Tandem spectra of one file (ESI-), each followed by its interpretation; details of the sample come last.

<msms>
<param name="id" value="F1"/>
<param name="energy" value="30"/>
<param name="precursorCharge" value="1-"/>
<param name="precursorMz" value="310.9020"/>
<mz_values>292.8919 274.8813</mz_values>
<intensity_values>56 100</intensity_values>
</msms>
Best ion formula, uncertain: C5H5Cl2O9S-. Another ion of the same compound would help confirm this. (p = 0.63). tR 27 s.

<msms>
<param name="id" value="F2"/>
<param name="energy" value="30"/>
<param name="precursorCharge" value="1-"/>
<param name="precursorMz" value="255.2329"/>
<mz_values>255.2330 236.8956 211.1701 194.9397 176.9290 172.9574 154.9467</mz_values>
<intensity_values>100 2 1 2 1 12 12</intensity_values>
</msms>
Ion C16H31O2-, likely [M-H]- of C16H32O2; structure open. tR 27 s.

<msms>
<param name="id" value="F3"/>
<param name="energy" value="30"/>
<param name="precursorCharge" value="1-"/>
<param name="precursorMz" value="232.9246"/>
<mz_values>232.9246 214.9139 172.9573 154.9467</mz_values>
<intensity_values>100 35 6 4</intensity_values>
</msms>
Reads as inorganic or metal-containing ion. (p = 0.80). tR 28 s.

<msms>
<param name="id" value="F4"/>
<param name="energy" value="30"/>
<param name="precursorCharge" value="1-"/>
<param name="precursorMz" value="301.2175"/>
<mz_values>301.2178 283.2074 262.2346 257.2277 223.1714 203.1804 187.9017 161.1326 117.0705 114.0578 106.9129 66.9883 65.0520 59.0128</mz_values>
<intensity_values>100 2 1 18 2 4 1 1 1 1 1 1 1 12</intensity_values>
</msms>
Probably FA 20:5, C20H30O2, as [M-H]-. (p = 0.89). tR 33 s.

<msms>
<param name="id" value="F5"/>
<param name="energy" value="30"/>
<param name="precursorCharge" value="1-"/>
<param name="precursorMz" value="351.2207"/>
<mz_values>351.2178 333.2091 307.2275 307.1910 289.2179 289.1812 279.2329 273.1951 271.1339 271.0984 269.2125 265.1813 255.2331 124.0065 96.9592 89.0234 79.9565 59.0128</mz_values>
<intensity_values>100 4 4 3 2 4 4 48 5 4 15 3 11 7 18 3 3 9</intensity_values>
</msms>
Best ion formula, uncertain: C17H35O5S-. Another ion of the same compound would help confirm this. tR 35 s.

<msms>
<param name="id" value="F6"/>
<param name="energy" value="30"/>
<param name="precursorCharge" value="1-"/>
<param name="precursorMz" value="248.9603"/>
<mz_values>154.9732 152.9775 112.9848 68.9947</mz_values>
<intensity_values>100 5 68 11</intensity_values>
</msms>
Reads as inorganic or metal-containing ion. (p = 0.80). tR 36 s.

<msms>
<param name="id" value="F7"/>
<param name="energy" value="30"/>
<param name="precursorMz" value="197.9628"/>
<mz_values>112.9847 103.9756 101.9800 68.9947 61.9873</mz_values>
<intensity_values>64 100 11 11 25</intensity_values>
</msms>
Reads as inorganic or metal-containing ion. (p = 0.80). tR 37 s.

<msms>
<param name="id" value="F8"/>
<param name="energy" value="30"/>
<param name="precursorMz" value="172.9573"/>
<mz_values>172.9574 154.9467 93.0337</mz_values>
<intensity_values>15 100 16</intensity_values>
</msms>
Reads as inorganic or metal-containing ion. (p = 0.80). tR 37 s.

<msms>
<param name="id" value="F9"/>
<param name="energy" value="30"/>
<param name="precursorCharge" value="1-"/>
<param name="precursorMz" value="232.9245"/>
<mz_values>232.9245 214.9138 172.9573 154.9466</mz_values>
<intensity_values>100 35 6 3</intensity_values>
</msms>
Reads as inorganic or metal-containing ion. (p = 0.80). tR 38 s.

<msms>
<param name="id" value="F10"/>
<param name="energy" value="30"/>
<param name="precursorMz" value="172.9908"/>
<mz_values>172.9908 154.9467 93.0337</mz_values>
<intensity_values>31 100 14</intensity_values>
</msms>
The ion is C6H5O4S-. Some main peaks are unassigned, so the spectrum may be mixed. The spectrum may be mixed. tR 38 s.

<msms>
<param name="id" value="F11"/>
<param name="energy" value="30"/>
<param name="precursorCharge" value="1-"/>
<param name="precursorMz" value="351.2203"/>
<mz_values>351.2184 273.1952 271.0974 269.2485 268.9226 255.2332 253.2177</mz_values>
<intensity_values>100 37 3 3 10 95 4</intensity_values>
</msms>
Best ion formula, uncertain: C17H35O5S-. Another ion of the same compound would help confirm this. (p = 0.66). tR 38 s.

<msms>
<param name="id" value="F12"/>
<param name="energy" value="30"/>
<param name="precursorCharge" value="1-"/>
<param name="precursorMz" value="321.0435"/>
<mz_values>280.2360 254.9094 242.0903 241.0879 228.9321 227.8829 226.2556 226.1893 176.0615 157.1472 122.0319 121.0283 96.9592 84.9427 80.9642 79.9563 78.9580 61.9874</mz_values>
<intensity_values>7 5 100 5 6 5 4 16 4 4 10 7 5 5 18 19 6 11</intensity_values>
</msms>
The ion is C15H13O6S-. This scan alone may not settle the call. Some main peaks are unassigned, so the spectrum may be mixed. tR 39 s.

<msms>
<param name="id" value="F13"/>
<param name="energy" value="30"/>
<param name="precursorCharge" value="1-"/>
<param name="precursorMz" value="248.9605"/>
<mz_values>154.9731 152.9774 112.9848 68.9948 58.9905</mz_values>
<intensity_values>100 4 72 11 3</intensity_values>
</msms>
Reads as inorganic or metal-containing ion. (p = 0.80). tR 40 s.

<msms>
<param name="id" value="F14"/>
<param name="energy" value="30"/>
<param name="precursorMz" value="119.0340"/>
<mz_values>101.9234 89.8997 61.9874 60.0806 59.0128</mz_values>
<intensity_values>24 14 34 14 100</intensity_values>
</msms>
The ion at 59.0128 would be the monomer if this is a proton-bound dimer. Precursor loses C2H4O2 to 59.0128. tR 40 s.

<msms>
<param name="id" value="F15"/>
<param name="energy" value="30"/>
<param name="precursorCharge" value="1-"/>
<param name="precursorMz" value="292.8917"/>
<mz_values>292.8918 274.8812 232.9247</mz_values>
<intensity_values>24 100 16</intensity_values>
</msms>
Reads as inorganic or metal-containing ion. This scan alone may not settle the call. (p = 0.78). tR 40 s.

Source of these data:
Organism or sample type: Mus musculus
Mass spectrometer: Thermo Q Exactive HF-X Orbitrap
Material: Liver
Treatment: fasting 18 h
Method: HILIC negative mode
Genotype: hepatic Pptc7 knockout
Extract: acetonitrile/methanol/water 4/4/2
Project: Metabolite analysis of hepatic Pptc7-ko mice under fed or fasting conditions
